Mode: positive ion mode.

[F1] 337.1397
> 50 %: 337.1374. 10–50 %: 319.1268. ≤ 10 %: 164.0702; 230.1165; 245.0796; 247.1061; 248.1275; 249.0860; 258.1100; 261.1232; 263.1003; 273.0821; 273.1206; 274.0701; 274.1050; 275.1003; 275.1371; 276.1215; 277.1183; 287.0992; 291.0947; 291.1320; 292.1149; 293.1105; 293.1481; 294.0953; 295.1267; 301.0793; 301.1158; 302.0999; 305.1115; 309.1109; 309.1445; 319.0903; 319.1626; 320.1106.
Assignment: Best ion formula, uncertain: C16H21N2O6+. It comes off at 123 s.
Peak assignments: 230.1165 = C14H16NO2+; 245.0796 = C14H13O4+ loss of C2H8N2O2; 247.1061 = C13H15N2O3+ loss of C3H6O3; 248.1275 = C14H18NO3+ loss of C2H3NO3; 261.1232 = C14H17N2O3+ loss of C2H4O3; 274.0701 = C14H12NO5+ loss of C2H9NO; 275.1371 = C15H19N2O3+ loss of CH2O3; 276.1215 = C15H18NO4+ loss of CH3NO2; 291.1320 = C15H19N2O4+ loss of CH2O2; 293.1481 = C15H21N2O4+ loss of CO2; 294.0953 = C14H16NO6+ loss of C2H5N; 295.1267 = C14H19N2O5+ loss of C2H2O; 305.1115 = C15H17N2O5+ loss of CH4O; 319.1268 = C16H19N2O5+ loss of H2O; 320.1106 = C16H18NO6+ loss of NH3; 337.1374 = C16H21N2O6+ precursor

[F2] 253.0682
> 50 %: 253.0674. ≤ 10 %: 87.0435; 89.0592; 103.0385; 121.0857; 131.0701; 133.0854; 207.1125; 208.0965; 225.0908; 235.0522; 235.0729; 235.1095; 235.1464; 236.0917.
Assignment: Best ion formula, uncertain: C10H14NaO6+. This scan alone may not settle the call. It comes off at 129 s.
Peak assignments: 87.0435 = C4H7O2+; 89.0592 = C4H9O2+; 103.0385 = C4H7O3+; 131.0701 = C6H11O3+; 133.0854 = C6H13O3+; 253.0674 = C10H14NaO6+ precursor

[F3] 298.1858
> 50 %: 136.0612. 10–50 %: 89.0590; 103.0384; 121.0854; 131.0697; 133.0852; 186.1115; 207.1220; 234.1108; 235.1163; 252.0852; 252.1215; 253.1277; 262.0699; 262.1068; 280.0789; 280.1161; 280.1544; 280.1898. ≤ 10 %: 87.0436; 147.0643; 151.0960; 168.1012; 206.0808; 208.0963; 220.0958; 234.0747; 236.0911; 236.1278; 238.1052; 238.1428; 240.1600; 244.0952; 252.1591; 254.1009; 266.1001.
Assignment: Ion formula C12H28NO7+; adduct and structure open. This scan alone may not settle the call. It comes off at 132 s.

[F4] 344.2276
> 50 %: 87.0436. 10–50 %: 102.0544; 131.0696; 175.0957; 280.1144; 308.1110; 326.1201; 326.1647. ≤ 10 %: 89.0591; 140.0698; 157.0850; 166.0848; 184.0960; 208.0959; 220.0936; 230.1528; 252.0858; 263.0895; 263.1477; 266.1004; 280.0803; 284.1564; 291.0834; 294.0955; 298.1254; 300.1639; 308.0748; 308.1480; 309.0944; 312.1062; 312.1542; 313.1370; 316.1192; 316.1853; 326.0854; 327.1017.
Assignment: Best ion formula, uncertain: C14H34NO8+. It comes off at 143 s.
Peak assignments: 87.0436 = C4H7O2+; 89.0591 = C4H9O2+; 131.0696 = C6H11O3+; 157.0850 = C8H13O3+; 166.0848 = C9H12NO2+; 175.0957 = C8H15O4+; 263.1477 = C12H23O6+ loss of C2H11NO2; 300.1639 = C11H26NO8+ loss of C3H8

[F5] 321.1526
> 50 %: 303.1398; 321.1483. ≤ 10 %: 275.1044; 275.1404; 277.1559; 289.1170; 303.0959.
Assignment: Best ion formula, uncertain: C17H22NO5+. The selected precursor is its M+1 isotope peak. It comes off at 144 s.

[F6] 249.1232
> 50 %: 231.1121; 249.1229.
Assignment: C13H17N2O3+; most likely C13H16N2O3 as [M+H]+. No structure assigned. This scan alone may not settle the call. It comes off at 146 s.
Ranked candidates for C13H16N2O3 [M+H]+: COc1ccc(C(O)c2nccn2C)cc1OC 0.09; (2,4-dimethoxyphenyl)-(1-methylimidazol-2-yl)methanol, COc1ccc(C(O)c2nccn2C)c(OC)c1 0.03; other 0.88
Peak assignments: 231.1121 = C13H15N2O2+ loss of H2O; 249.1229 = C13H17N2O3+ precursor

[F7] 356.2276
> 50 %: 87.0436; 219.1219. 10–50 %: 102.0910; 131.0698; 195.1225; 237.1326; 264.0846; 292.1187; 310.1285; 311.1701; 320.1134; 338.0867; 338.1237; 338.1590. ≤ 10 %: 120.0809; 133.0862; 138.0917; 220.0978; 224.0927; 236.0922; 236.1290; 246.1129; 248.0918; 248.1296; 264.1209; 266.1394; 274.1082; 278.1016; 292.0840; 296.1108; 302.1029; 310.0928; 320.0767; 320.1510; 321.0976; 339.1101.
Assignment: C15H34NO8+; most likely C15H30O8 as [M+NH4]+. No structure assigned. It comes off at 149 s.

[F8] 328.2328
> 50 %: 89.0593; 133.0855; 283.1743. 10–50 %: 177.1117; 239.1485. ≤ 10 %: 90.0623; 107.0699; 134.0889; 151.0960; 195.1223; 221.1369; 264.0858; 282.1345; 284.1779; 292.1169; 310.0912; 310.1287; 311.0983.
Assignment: Tentatively CCOCCOCCOCCOCCOCCOCCO (C14H30O7, [M+NH4]+). Likely class: Organooxygen compounds. It comes off at 154 s.
Ranked candidates for C14H30O7 [M+NH4]+: CCOCCOCCOCCOCCOCCOCCO 0.61; other 0.39
Peak assignments: 89.0593 = C4H9O2+; 107.0699 = C4H11O3+; 133.0855 = C6H13O3+; 177.1117 = C8H17O4+; 195.1223 = C8H19O5+; 239.1485 = C10H23O6+ loss of C4H11NO; 283.1743 = C12H27O7+ loss of C2H7N

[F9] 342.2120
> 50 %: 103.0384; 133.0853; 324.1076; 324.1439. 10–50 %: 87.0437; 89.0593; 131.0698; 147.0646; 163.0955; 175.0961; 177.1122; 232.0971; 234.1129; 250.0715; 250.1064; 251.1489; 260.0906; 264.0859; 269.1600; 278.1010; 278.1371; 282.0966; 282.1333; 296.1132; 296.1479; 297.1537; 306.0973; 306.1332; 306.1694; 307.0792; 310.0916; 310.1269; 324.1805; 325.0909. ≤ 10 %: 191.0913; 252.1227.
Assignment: C14H32NO8+; most likely C14H28O8 as [M+NH4]+. No structure assigned. It comes off at 161 s.

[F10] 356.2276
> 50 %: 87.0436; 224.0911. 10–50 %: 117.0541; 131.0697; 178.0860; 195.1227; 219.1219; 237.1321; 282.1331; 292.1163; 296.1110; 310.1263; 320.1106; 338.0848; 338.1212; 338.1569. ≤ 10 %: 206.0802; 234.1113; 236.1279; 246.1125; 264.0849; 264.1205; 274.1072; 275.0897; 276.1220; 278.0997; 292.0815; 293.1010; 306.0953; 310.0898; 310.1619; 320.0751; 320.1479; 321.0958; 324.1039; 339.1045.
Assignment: Best ion formula, uncertain: C15H34NO8+. Another ion of the same compound would help confirm this. It comes off at 165 s.

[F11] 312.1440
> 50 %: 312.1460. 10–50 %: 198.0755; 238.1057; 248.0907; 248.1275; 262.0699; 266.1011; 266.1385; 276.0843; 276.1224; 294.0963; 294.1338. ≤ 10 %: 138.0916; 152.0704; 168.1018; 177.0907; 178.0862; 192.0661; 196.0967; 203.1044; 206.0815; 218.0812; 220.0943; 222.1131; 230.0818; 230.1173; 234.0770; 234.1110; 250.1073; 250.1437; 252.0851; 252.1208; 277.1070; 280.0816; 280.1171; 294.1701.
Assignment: Neutral losses: 2 H2O to 276.1224, CH2O2 to 266.1385, C2H6O to 266.1011, CH2O2 + H2O to 248.1275. Small ions: 152.0704 C8H10NO2+. It comes off at 167 s.

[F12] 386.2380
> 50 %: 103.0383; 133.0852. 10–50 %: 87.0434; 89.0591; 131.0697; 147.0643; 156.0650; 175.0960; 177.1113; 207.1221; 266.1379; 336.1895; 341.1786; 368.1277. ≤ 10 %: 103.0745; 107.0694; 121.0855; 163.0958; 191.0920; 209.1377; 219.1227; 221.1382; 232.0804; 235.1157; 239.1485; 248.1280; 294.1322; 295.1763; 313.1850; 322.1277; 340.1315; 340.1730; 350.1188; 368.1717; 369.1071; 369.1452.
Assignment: [M+NH4]+ of C16H32O9; a weak lead is CCOC(=O)COCCOCCOCCOCCOCCOCCO or something close to it. It comes off at 180 s.
Ranked candidates for C16H32O9 [M+NH4]+: CCOC(=O)COCCOCCOCCOCCOCCOCCO 0.15; other 0.85
Peak assignments: 87.0434 = C4H7O2+; 89.0591 = C4H9O2+; 103.0383 = C4H7O3+; 103.0745 = C5H11O2+; 107.0694 = C4H11O3+; 121.0855 = C5H13O3+; 131.0697 = C6H11O3+; 133.0852 = C6H13O3+; 147.0643 = C6H11O4+; 156.0650 = C7H10NO3+; 163.0958 = C7H15O4+; 175.0960 = C8H15O4+; 177.1113 = C8H17O4+; 207.1221 = C9H19O5+; 209.1377 = C9H21O5+; 221.1382 = C10H21O5+; 313.1850 = C13H29O8+ loss of C3H7NO; 341.1786 = C14H29O9+ loss of C2H7N

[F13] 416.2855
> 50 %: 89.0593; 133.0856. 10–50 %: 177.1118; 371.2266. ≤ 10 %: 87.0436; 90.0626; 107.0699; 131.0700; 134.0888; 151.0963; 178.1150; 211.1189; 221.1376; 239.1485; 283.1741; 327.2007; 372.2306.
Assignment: C18H42NO9+; most likely C18H38O9 as [M+NH4]+. No structure assigned. Likely class: Organooxygen compounds. It comes off at 193 s.
Ranked candidates for C18H38O9 [M+NH4]+: 3,6,9,12,15,18,21,24-octaoxahexacosan-1-ol, CCOCCOCCOCCOCCOCCOCCOCCOCCO 0.41; other 0.59
Peak assignments: 89.0593 = C4H9O2+; 107.0699 = C4H11O3+; 133.0856 = C6H13O3+; 177.1118 = C8H17O4+; 283.1741 = C12H27O7+; 327.2007 = C14H31O8+ loss of C4H11NO; 371.2266 = C16H35O9+ loss of C2H7N

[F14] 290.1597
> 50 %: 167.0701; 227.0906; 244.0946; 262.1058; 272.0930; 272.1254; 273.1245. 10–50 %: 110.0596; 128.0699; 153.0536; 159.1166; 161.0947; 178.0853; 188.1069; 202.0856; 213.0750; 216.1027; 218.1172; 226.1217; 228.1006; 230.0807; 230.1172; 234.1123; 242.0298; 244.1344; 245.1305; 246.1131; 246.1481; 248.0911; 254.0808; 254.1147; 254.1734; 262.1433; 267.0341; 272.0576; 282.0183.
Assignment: Ion formula C13H24NO6+; adduct and structure open. This scan alone may not settle the call. It comes off at 199 s.

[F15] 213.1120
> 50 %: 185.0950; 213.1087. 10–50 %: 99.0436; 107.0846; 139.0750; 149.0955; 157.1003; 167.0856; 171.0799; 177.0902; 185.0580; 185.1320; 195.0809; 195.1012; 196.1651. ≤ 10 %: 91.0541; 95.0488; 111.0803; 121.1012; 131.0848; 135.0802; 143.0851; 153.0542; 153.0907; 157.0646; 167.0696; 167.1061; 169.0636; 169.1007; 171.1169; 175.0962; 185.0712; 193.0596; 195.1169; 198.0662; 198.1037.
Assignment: C11H17O4+; most likely C11H16O4 as [M+H]+. No structure assigned. It comes off at 200 s.
Peak assignments: 91.0541 = C7H7+; 95.0488 = C6H7O+; 99.0436 = C5H7O2+; 107.0846 = C8H11+; 111.0803 = C7H11O+; 121.1012 = C9H13+ loss of C2H4O4; 131.0848 = C10H11+ loss of CH6O4; 135.0802 = C9H11O+ loss of C2H6O3; 139.0750 = C8H11O2+ loss of C3H6O2; 149.0955 = C10H13O+ loss of CH2O2 + H2O; 153.0542 = C8H9O3+ loss of C3H8O; 153.0907 = C9H13O2+ loss of C2H4O2; 167.0696 = C9H11O3+ loss of C2H6O; 167.1061 = C10H15O2+ loss of CH2O2; 175.0962 = C8H15O4+ loss of C3H2; 177.0902 = C11H13O2+ loss of 2 H2O; 195.1012 = C11H15O3+ loss of H2O; 213.1087 = C11H17O4+ precursor

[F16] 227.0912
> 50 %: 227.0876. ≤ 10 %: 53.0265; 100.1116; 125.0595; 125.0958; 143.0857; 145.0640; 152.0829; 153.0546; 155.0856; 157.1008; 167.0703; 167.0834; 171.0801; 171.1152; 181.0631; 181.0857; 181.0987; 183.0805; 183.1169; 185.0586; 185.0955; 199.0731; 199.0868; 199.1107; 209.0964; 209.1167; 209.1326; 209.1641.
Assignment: Neutral losses: CH2O2 to 181.0857, C2H4O2 to 167.0703. Small ions: 157.1008 C12H13+, 125.0958 C8H13O+, 125.0595 C7H9O2+. It comes off at 201 s.

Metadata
Source given for the study: environmental samples
MS platform: LTQ Orbitrap Elite
Material: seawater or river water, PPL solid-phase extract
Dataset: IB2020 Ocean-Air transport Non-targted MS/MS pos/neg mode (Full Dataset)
